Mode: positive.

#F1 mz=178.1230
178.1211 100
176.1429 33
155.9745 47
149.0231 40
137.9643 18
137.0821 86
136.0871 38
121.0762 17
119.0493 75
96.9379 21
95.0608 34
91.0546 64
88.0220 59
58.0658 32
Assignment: Neutral losses: C3H9N to 119.0493. By mass alone: 136.0871 C7H10N3+, 121.0762 C7H9N2+, 91.0546 C7H7+, 58.0658 C3H8N+. Possible markers: 91.0546 (benzyl or tropylium). Retention time: 3.7 min.

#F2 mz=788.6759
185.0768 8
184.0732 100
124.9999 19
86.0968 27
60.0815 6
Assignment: By mass alone: 86.0968 C5H12N+, 60.0815 C3H10N+. Retention time: 3.7 min.

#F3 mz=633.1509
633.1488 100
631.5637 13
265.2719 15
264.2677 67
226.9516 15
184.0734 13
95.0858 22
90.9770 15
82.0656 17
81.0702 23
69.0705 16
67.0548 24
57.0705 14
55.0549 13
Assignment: By mass alone: 95.0858 C7H11+, 82.0656 C5H8N+, 81.0702 C6H9+, 69.0705 C5H9+, 67.0548 C5H7+, 57.0705 C4H9+, 55.0549 C4H7+. Retention time: 3.7 min.

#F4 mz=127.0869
125.0906 37
125.0822 100
125.0711 35
111.0919 63
109.0761 15 C6H9N2+
85.0765 30 C4H9N2+
84.0560 19
84.0448 22 C4H6NO+
83.0608 15 C4H7N2+
81.0452 23 C4H5N2+
70.0657 42 C4H8N+
68.0501 25 C4H6N+
59.0611 44 C2H7N2+
58.0658 14 C3H8N+
Assignment: Ion formula C6H11N2O+; adduct and structure open. Estimated probability 0.96. Retention time: 3.7 min.

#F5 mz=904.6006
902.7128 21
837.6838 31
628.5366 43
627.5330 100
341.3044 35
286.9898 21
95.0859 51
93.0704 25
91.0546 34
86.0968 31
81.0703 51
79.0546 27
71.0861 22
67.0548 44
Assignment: By mass alone: 95.0859 C7H11+, 93.0704 C7H9+, 91.0546 C7H7+, 86.0968 C5H12N+, 81.0703 C6H9+, 79.0546 C6H7+, 71.0861 C5H11+, 67.0548 C5H7+. Possible markers: 91.0546 (benzyl or tropylium). Retention time: 3.8 min.

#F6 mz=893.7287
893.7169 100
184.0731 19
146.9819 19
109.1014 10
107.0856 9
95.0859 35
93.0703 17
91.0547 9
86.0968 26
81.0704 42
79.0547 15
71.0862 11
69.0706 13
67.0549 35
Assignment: By mass alone: 109.1014 C8H13+, 107.0856 C8H11+, 95.0859 C7H11+, 93.0703 C7H9+, 91.0547 C7H7+, 86.0968 C5H12N+, 81.0704 C6H9+, 79.0547 C6H7+, 71.0862 C5H11+, 69.0706 C5H9+, 67.0549 C5H7+. Possible markers: 91.0547 (benzyl or tropylium). Retention time: 3.8 min.

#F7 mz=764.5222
624.5054 41
623.5022 100
184.0732 88 C5H15NO4P+
124.9998 18 C2H6O4P+
105.0702 20 C8H9+
95.0859 31 C7H11+
93.0702 22 C7H9+
91.0546 47 C7H7+
86.0968 25 C5H12N+
81.0703 33 C6H9+
79.0547 29 C6H7+
71.0861 21 C5H11+
67.0548 38 C5H7+
57.0706 34 C4H9+
Assignment: Ion formula C43H75NO8P+; adduct and structure open. Class: Glycerophospholipids. Estimated probability 1.00. Retention time: 3.8 min.

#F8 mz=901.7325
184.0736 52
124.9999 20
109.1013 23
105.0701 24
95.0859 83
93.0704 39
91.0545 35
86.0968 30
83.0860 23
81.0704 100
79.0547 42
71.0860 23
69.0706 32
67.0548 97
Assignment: By mass alone: 109.1013 C8H13+, 105.0701 C8H9+, 95.0859 C7H11+, 93.0704 C7H9+, 91.0545 C7H7+, 86.0968 C5H12N+, 83.0860 C6H11+, 81.0704 C6H9+, 79.0547 C6H7+, 71.0860 C5H11+, 69.0706 C5H9+, 67.0548 C5H7+. Possible markers: 91.0545 (benzyl or tropylium). Retention time: 3.8 min.

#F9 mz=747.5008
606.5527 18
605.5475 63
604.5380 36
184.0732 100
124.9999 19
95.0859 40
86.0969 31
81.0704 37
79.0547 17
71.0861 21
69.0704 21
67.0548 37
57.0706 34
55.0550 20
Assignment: By mass alone: 95.0859 C7H11+, 86.0969 C5H12N+, 81.0704 C6H9+, 79.0547 C6H7+, 71.0861 C5H11+, 69.0704 C5H9+, 67.0548 C5H7+, 57.0706 C4H9+, 55.0550 C4H7+. Retention time: 3.8 min.

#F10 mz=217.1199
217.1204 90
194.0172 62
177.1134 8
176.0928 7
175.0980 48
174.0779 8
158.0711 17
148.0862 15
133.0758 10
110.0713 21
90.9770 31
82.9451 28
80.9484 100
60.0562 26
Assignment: Ion formula probably C10H13N6+. The call may need more than this one scan. Retention time: 3.8 min.

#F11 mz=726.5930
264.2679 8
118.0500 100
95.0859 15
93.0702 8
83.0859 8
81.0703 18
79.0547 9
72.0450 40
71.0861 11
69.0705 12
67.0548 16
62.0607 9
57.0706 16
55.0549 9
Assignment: By mass alone: 118.0500 C4H8NO3+, 95.0859 C7H11+, 93.0702 C7H9+, 83.0859 C6H11+, 81.0703 C6H9+, 79.0547 C6H7+, 72.0450 C3H6NO+, 71.0861 C5H11+, 69.0705 C5H9+, 67.0548 C5H7+, 62.0607 C2H8NO+, 57.0706 C4H9+, 55.0549 C4H7+. Retention time: 3.8 min.

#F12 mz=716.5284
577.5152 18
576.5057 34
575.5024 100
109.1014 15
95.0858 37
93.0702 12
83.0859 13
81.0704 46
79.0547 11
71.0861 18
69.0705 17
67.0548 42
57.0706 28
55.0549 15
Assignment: By mass alone: 109.1014 C8H13+, 95.0858 C7H11+, 93.0702 C7H9+, 83.0859 C6H11+, 81.0704 C6H9+, 79.0547 C6H7+, 71.0861 C5H11+, 69.0705 C5H9+, 67.0548 C5H7+, 57.0706 C4H9+, 55.0549 C4H7+. Retention time: 3.8 min.

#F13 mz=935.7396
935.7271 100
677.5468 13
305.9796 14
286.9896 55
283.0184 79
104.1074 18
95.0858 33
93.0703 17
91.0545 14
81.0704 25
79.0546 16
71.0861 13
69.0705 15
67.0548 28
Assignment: By mass alone: 104.1074 C5H14NO+, 95.0858 C7H11+, 93.0703 C7H9+, 91.0545 C7H7+, 81.0704 C6H9+, 79.0546 C6H7+, 71.0861 C5H11+, 69.0705 C5H9+, 67.0548 C5H7+. Possible markers: 104.1074 (choline), 91.0545 (benzyl or tropylium). Retention time: 3.9 min.

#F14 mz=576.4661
109.1014 32 C8H13+
105.0008 78 C3H5O2S+
97.1015 24 C7H13+
95.0859 74 C7H11+
93.0704 25 C7H9+
85.1015 31 C6H13+
83.0860 36 C6H11+
81.0704 100 C6H9+
79.0548 23 C6H7+
71.0861 56 C5H11+
69.0704 39 C5H9+
67.0548 92 C5H7+
57.0706 85 C4H9+
55.0549 36 C4H7+
Assignment: C32H66NO5S+; most likely C32H62O5S as [M+NH4]+. No structure assigned. Estimated probability 0.78. Retention time: 3.9 min.

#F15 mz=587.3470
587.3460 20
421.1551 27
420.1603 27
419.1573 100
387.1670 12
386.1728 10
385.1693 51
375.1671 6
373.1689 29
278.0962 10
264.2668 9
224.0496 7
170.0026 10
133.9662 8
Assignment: No annotation. Retention time: 3.9 min.

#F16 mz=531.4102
345.2078 8
226.9509 8
123.0111 5 C3H7O3S+
111.1170 6 C8H15+
105.0007 100 C3H5O2S+
97.1016 7 C7H13+
90.9770 9
85.1015 12 C6H13+
77.0061 10 C2H5OS+
73.0289 25 C3H5O2+
71.0861 22 C5H11+
69.0705 7 C5H9+
57.0706 32 C4H9+
55.0185 6 C3H3O+
Assignment: Likely CCCCCCCCCCCCOC(=O)CCSCCC(=O)OCCCCCCC(O)CCCCC or a close isomer (C30H58O5S, [M+H]+). Estimated probability 0.86. Retention time: 3.9 min.
Candidates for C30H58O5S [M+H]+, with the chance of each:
- Didodecyl 3,3'-sulphinylbispropionate, CCCCCCCCCCCCOC(=O)CC[S+]([O-])CCC(=O)OCCCCCCCCCCCC, p=30%
- CCCCCCCCCCCCOC(=O)CCSCCC(=O)OCCCCCCC(O)CCCCC, p=5%
- CCCCCCCCCCCCOC(=O)CCSCC(O)C(=O)OCCCCCCCCCCCC, p=4%
- CC(C)CCCCCCCCCOC(=O)CC[S+]([O-])CCC(=O)OCCCCCCCCCC(C)C (in silico), p=3%
- CCCCCCCCCCCCOC(=O)CCSCCC(=O)OCCCCCCCCCCCCO (in silico), p=3%
- other, p=55%

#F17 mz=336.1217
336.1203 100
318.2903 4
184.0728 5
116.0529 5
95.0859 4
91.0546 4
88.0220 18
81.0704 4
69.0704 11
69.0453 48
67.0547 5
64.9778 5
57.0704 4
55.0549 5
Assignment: Ion formula C18H19NNaO4+; adduct and structure open. Another ion of the same compound would help confirm this. Retention time: 3.9 min.

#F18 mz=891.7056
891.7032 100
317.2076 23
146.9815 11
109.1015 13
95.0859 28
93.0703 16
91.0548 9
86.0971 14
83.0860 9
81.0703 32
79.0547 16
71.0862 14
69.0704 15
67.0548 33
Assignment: By mass alone: 109.1015 C8H13+, 95.0859 C7H11+, 93.0703 C7H9+, 91.0548 C7H7+, 86.0971 C5H12N+, 83.0860 C6H11+, 81.0703 C6H9+, 79.0547 C6H7+, 71.0862 C5H11+, 69.0704 C5H9+, 67.0548 C5H7+. Possible markers: 91.0548 (benzyl or tropylium). Retention time: 4.0 min.

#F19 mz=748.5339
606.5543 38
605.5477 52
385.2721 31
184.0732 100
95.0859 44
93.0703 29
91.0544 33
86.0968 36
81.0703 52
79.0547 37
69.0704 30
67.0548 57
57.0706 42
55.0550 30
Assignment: By mass alone: 95.0859 C7H11+, 93.0703 C7H9+, 91.0544 C7H7+, 86.0968 C5H12N+, 81.0703 C6H9+, 79.0547 C6H7+, 69.0704 C5H9+, 67.0548 C5H7+, 57.0706 C4H9+, 55.0550 C4H7+. Possible markers: 91.0544 (benzyl or tropylium). Tentative formulas, best first: C41H75NNaO9+ (score 0.17, explains 91%). Retention time: 4.0 min.

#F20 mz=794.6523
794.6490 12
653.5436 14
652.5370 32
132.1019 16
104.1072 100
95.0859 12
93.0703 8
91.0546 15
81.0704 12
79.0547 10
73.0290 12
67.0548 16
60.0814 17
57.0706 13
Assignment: By mass alone: 132.1019 C6H14NO2+, 104.1072 C5H14NO+, 95.0859 C7H11+, 93.0703 C7H9+, 91.0546 C7H7+, 81.0704 C6H9+, 79.0547 C6H7+, 73.0290 C3H5O2+, 67.0548 C5H7+, 60.0814 C3H10N+, 57.0706 C4H9+. Possible markers: 104.1072 (choline), 91.0546 (benzyl or tropylium). Retention time: 4.0 min.

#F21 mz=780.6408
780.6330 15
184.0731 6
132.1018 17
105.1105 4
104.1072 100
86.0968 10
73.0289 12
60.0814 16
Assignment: By mass alone: 104.1072 C5H14NO+, 86.0968 C5H12N+, 73.0289 C3H5O2+, 60.0814 C3H10N+. Possible markers: 104.1072 (choline). Retention time: 4.0 min.

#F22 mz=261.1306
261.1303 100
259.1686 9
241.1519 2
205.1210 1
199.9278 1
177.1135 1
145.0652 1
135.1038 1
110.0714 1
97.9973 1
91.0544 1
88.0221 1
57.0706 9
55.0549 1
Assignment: By mass alone: 110.0714 C5H8N3+, 91.0544 C7H7+, 57.0706 C4H9+, 55.0549 C4H7+. Possible markers: 110.0714 (histidine immonium), 91.0544 (benzyl or tropylium). Retention time: 4.0 min.

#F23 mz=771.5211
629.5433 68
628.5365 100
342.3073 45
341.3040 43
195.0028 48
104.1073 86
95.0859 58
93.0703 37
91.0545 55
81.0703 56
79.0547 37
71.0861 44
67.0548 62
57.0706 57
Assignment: By mass alone: 104.1073 C5H14NO+, 95.0859 C7H11+, 93.0703 C7H9+, 91.0545 C7H7+, 81.0703 C6H9+, 79.0547 C6H7+, 71.0861 C5H11+, 67.0548 C5H7+, 57.0706 C4H9+. Possible markers: 104.1073 (choline), 91.0545 (benzyl or tropylium). Retention time: 4.0 min.

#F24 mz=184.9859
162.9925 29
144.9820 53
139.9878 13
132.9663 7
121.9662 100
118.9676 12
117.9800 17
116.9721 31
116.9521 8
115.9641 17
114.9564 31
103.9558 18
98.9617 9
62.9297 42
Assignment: Reads as inorganic or metal-containing ion. Estimated probability 0.80. Retention time: 4.1 min.

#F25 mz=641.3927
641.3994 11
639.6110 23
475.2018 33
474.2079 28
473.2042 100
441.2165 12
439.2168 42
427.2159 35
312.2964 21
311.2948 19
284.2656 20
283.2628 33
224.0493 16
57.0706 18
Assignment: By mass alone: 57.0706 C4H9+. Retention time: 4.1 min.

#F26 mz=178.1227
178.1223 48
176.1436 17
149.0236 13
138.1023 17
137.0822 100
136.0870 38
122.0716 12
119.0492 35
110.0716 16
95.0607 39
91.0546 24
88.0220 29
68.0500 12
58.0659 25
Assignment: Ion formula C11H16NO+; adduct and structure open. Retention time: 4.1 min.

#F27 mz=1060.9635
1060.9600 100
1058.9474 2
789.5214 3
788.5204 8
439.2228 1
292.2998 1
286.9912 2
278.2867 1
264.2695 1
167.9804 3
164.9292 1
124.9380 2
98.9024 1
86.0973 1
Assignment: By mass alone: 86.0973 C5H12N+. Retention time: 4.1 min.

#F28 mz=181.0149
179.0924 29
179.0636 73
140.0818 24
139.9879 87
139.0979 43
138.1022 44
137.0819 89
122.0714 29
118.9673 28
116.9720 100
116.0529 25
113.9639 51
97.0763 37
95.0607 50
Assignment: Reads as inorganic or metal-containing ion. This scan alone may not settle the call. Estimated probability 0.78. Retention time: 4.1 min.

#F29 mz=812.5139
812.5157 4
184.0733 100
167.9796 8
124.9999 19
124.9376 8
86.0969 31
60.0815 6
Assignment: By mass alone: 86.0969 C5H12N+, 60.0815 C3H10N+. Retention time: 4.2 min.

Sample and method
Instrument: Q Exactive Plus
Run type: blank
Method: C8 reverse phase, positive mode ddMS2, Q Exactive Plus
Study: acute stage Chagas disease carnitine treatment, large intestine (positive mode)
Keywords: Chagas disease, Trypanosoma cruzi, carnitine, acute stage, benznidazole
